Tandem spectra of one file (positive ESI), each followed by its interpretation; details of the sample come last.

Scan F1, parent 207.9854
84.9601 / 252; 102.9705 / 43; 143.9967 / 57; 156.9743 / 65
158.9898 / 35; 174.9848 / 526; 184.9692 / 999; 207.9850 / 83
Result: Likely inorganic or metal-containing ion. Estimated probability 0.80. Observed at 0.3 min.

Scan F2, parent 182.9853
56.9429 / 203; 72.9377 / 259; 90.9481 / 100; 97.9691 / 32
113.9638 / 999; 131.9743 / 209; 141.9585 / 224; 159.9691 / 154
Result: Likely inorganic or metal-containing ion. Estimated probability 0.80. Observed at 0.2 min.

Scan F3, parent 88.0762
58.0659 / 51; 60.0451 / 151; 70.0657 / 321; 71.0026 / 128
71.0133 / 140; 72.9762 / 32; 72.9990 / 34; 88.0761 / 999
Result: C4H10NO+; most likely C4H9NO as [M+H]+. No structure assigned. Estimated probability 0.81. Observed at 0.1 min.
Fragment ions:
58.0659 C3H8N+ (loss of CH2O)
60.0451 C2H6NO+ (loss of C2H4)
70.0657 C4H8N+ (loss of H2O)
88.0761 C4H10NO+ (precursor)

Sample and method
Instrument: Q Exactive Plus
Setting: city: Harrah
Material: backyard soil
State: OK
Extract: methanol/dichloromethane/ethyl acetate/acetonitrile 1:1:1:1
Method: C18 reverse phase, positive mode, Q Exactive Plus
Study: Universtiy of Oklahoma USA soils 2019
Tags: soil, citizen science
Accession: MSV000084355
